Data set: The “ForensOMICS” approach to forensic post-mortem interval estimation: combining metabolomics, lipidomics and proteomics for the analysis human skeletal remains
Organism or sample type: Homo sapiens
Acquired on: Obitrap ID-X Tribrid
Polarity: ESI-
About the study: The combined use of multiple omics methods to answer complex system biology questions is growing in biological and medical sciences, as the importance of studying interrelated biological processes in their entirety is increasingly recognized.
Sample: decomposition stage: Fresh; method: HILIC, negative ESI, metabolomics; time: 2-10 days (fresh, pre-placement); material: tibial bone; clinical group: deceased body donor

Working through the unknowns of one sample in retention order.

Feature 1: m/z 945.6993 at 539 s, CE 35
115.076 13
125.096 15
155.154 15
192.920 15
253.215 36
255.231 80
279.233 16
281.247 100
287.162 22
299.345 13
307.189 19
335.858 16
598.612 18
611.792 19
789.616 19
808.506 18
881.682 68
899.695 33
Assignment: Ion formula probably C56H97O11-. (p = 0.88).
Assigned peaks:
  899.695: C55H95O9- loss of CH2O2
  881.682: C55H93O8- loss of CH2O2 + H2O
  789.616: C48H85O8-
  307.189: C18H27O4-
  287.162: C18H23O3-
  281.247: C18H33O2-
  279.233: C18H31O2-
  255.231: C16H31O2-
  253.215: C16H29O2-
  125.096: C8H13O-
  115.076: C6H11O2-

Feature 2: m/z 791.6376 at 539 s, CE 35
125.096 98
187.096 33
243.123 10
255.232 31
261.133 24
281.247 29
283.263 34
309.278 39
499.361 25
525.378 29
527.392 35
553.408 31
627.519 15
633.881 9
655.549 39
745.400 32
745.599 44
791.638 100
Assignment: Ion formula probably C48H87O8-.
Assigned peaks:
  791.638: C48H87O8- (precursor)
  745.599: C46H81O7- loss of C2H6O
  655.549: C39H75O7-
  627.519: C37H71O7-
  553.408: C32H57O7-
  527.392: C30H55O7-
  525.378: C30H53O7-
  499.361: C28H51O7-
  309.278: C20H37O2-
  283.263: C18H35O2-
  281.247: C18H33O2-
  261.133: C12H21O6-
  255.232: C16H31O2-
  243.123: C12H19O5-
  187.096: C9H15O4-
  125.096: C8H13O-

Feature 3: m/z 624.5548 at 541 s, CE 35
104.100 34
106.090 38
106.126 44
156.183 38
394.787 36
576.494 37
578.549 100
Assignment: Ion formula probably C38H74NO5-. Much of the strong signal is not assigned to this ion.

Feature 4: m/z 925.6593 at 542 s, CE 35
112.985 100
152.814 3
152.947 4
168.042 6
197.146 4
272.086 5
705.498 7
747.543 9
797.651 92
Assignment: Ion formula probably C49H95N2NaO10P-. This ion alone may not settle the call. (p = 0.71) The spectrum may be mixed.
Assigned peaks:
  112.985: C2H2NaO4-

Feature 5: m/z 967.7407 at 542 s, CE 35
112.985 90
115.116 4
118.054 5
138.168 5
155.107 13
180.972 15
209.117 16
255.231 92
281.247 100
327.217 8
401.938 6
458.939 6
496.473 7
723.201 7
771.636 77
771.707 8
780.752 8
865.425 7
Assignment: Ion formula probably C56H103O12-. This ion alone may not settle the call. (p = 0.60).
Assigned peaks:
  771.707: C47H95O7-
  771.636: C45H87O9-
  327.217: C18H31O5-
  281.247: C18H33O2-
  255.231: C16H31O2-
  209.117: C12H17O3-
  155.107: C9H15O2-

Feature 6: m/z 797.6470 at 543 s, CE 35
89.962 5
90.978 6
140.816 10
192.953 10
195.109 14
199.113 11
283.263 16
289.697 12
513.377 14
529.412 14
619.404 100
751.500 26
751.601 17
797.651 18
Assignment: Ion formula C46H90N2O6P-; adduct and structure open. This ion alone may not settle the call. Much of the strong signal is not assigned to this ion.

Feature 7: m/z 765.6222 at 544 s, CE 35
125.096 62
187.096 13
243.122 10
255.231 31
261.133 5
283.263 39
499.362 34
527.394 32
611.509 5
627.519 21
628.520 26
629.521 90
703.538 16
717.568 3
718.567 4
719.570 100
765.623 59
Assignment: Ion formula probably C46H85O8-. (p = 0.58).
Assigned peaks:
  765.623: C46H85O8- (precursor)
  627.519: C37H71O7-
  527.394: C30H55O7-
  499.362: C28H51O7-
  283.263: C18H35O2-
  261.133: C12H21O6-
  255.231: C16H31O2-
  243.122: C12H19O5-
  187.096: C9H15O4-
  125.096: C8H13O-

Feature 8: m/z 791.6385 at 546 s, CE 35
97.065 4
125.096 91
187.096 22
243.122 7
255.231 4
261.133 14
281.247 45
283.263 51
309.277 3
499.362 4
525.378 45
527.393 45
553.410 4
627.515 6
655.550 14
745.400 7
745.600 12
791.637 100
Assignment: C48H87O8-; most likely C48H88O8 as [M-H]-. No structure assigned. Likely class: Glycerolipids. (p = 0.98).
Assigned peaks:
  791.637: C48H87O8- (precursor)
  745.600: C46H81O7- loss of C2H6O
  655.550: C39H75O7-
  627.515: C37H71O7-
  553.410: C32H57O7-
  527.393: C30H55O7-
  525.378: C30H53O7-
  499.362: C28H51O7-
  283.263: C18H35O2-
  281.247: C18H33O2-
  261.133: C12H21O6-
  255.231: C16H31O2-
  243.122: C12H19O5-
  187.096: C9H15O4-
  125.096: C8H13O-
  97.065: C6H9O-

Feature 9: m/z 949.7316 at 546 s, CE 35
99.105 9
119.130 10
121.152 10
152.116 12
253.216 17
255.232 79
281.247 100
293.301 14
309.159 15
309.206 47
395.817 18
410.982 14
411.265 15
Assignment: Ion formula probably C56H101O11-.
Assigned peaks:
  411.265: C30H35O-
  309.206: C18H29O4-
  281.247: C18H33O2-
  255.232: C16H31O2-
  253.216: C16H29O2-

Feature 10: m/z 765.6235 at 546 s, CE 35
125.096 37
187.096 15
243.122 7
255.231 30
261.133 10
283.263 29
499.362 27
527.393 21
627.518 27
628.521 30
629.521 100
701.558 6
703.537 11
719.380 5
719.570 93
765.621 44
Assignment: Ion formula probably C46H85O8-. (p = 0.58).
Assigned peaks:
  765.621: C46H85O8- (precursor)
  627.518: C37H71O7-
  527.393: C30H55O7-
  499.362: C28H51O7-
  283.263: C18H35O2-
  261.133: C12H21O6-
  255.231: C16H31O2-
  243.122: C12H19O5-
  187.096: C9H15O4-
  125.096: C8H13O-

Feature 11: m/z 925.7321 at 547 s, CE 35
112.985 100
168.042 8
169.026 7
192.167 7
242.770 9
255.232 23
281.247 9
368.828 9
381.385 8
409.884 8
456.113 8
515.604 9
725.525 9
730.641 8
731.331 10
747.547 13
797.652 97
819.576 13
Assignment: Ion formula probably C61H97O6-. A better scan would help confirm this. (p = 0.73).
Assigned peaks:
  797.652: C58H85O-
  747.547: C48H75O6-
  281.247: C18H33O2-
  255.232: C16H31O2-

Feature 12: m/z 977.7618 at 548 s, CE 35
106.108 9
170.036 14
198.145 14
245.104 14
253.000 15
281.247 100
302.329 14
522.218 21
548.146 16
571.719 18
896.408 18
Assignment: Ion formula probably C65H101O6-.
Assigned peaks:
  281.247: C18H33O2-
  245.104: C11H17O6-

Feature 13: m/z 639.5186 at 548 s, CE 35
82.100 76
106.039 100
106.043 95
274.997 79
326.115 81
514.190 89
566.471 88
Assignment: Ion formula probably C38H71O7-.

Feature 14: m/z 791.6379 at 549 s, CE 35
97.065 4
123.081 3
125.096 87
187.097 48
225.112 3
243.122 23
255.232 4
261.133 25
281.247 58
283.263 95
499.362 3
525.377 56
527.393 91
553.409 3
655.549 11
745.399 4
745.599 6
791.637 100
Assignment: C48H87O8-; most likely C48H88O8 as [M-H]-. No structure assigned. Likely class: Glycerolipids. (p = 0.98).
Assigned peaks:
  791.637: C48H87O8- (precursor)
  745.599: C46H81O7- loss of C2H6O
  655.549: C39H75O7-
  527.393: C30H55O7-
  525.377: C30H53O7-
  283.263: C18H35O2-
  281.247: C18H33O2-
  261.133: C12H21O6-
  243.122: C12H19O5-
  187.097: C9H15O4-
  125.096: C8H13O-
  97.065: C6H9O-

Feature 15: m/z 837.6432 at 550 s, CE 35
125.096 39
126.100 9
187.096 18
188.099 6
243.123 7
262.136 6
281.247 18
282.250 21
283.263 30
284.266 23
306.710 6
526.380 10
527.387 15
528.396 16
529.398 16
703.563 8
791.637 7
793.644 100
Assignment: Ion formula C49H89O10-; adduct and structure open. Likely class: Glycerolipids. A better scan would help confirm this. (p = 0.95).
Assigned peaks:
  793.644: C48H89O8- loss of CO2
  791.637: C48H87O8- loss of CH2O2
  283.263: C18H35O2-
  281.247: C18H33O2-
  243.123: C12H19O5-
  187.096: C9H15O4-
  125.096: C8H13O-

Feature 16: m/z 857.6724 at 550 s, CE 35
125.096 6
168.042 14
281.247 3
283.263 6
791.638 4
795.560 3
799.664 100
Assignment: Probably SM 41:2;O2, C46H91N2O6P, as [M+CH3COO]-. (p = 0.79).
Assigned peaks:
  799.664: C46H92N2O6P- loss of C2H2O2
  283.263: C18H35O2-
  168.042: C4H11NO4P-
  125.096: C8H13O-

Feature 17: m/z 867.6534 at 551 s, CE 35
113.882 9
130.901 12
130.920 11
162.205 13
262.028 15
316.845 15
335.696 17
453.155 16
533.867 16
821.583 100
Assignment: Ion formula probably C47H93N2NaO8P-. This ion alone may not settle the call.

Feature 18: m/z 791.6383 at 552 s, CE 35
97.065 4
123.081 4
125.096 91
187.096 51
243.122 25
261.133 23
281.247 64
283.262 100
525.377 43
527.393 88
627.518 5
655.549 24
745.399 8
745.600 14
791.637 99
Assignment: C48H87O8-; most likely C48H88O8 as [M-H]-. No structure assigned. Likely class: Glycerolipids. (p = 0.98).
Assigned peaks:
  791.637: C48H87O8- (precursor)
  745.600: C46H81O7- loss of C2H6O
  655.549: C39H75O7-
  627.518: C37H71O7-
  527.393: C30H55O7-
  525.377: C30H53O7-
  283.262: C18H35O2-
  281.247: C18H33O2-
  261.133: C12H21O6-
  243.122: C12H19O5-
  187.096: C9H15O4-
  125.096: C8H13O-
  97.065: C6H9O-

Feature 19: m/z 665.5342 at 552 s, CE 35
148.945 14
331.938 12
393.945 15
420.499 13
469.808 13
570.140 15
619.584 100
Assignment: Reads as inorganic or metal-containing ion. (p = 0.65) The spectrum may be mixed.

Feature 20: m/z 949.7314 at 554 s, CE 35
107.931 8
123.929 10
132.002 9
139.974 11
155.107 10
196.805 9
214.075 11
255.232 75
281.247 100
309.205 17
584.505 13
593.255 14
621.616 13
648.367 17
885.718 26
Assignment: Ion formula probably C56H101O11-.
Assigned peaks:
  885.718: C55H97O8- loss of CH2O2 + H2O
  621.616: C41H81O3-
  309.205: C18H29O4-
  281.247: C18H33O2-
  255.232: C16H31O2-
  155.107: C9H15O2-

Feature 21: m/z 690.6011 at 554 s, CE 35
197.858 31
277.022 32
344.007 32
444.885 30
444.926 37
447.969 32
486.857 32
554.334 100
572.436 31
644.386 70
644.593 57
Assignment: Ion formula C43H80NO5-; adduct and structure open. A better scan would help confirm this. Much of the strong signal is not assigned to this ion.

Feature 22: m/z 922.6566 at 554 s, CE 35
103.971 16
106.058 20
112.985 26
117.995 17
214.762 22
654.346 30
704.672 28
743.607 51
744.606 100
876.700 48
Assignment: A weak lead: PE 46:5, C51H92NO8P, [M+HCOO]-. A better scan would help confirm this. (p = 0.69) The spectrum may be mixed.
Assigned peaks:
  704.672: C49H86NO-

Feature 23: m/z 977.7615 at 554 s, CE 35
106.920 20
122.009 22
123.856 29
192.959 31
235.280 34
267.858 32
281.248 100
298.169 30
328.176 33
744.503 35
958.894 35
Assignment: Ion formula probably C65H101O6-.

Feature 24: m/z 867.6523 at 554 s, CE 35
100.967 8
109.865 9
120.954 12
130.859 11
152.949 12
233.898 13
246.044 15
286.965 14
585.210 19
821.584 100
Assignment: Ion formula probably C47H93N2NaO8P-. This ion alone may not settle the call. (p = 0.84)

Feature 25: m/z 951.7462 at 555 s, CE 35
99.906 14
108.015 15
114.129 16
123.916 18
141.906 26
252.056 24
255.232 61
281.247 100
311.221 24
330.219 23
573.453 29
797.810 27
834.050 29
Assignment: Ion formula probably C56H101O11-.
